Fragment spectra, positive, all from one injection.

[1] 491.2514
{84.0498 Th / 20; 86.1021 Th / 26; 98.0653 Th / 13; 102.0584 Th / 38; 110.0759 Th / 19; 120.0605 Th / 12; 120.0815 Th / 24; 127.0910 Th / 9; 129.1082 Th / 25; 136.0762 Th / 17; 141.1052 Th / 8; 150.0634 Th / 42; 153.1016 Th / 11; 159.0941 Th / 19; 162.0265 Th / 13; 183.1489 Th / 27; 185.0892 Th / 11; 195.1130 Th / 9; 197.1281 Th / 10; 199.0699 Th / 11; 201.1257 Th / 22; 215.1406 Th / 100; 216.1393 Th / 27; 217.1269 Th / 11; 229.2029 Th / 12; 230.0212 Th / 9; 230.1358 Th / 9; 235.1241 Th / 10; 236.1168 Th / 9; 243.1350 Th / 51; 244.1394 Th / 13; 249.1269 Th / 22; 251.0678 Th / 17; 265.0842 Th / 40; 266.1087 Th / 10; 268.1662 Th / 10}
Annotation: Low-mass fragments fit 136.0762 C8H10NO+, 120.0815 C8H10N+. Often a marker: 136.0762 (tyrosine immonium), 120.0815 (phenylalanine immonium); isomers are possible. No confident formula. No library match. Retention time: 3.4 min.

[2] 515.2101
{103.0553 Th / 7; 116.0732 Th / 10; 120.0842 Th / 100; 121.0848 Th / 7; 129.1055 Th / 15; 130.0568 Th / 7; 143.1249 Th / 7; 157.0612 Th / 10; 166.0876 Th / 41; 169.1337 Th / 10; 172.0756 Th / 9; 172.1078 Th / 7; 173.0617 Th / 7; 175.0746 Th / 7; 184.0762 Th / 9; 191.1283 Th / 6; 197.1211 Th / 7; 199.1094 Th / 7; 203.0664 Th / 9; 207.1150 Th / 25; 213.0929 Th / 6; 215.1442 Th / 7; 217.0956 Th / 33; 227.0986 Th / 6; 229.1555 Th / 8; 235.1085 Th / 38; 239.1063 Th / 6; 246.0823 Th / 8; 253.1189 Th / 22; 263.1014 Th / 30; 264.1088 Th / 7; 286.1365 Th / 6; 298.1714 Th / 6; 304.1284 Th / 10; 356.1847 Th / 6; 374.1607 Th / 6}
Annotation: Tentative composition C25H31N4O8+. Retention time: 3.5 min.

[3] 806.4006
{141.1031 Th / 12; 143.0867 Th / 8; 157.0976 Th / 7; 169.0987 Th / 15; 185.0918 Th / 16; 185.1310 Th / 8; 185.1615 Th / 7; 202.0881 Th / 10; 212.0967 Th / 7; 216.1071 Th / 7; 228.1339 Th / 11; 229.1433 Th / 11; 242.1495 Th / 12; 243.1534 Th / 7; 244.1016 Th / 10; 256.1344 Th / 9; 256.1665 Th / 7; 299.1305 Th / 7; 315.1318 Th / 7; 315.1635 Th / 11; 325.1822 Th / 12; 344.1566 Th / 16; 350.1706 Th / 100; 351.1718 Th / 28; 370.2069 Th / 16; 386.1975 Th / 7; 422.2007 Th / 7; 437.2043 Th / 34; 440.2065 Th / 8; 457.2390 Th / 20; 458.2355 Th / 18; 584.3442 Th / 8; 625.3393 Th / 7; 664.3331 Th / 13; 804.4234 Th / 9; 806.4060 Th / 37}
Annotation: Low-mass fragments fit 157.0976 C7H13N2O2+, 141.1031 C7H13N2O+. No confident formula. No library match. Retention time: 3.2 min.

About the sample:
Sample origin: Mus musculus
Mass spectrometer: maXis 4G
Material: stomach
Extract: methanol-water (7:3)
Treatment: taurocholic acid gavage
Dataset: Bile acids gavage experiment
Keywords: bile acids, mice
Accession: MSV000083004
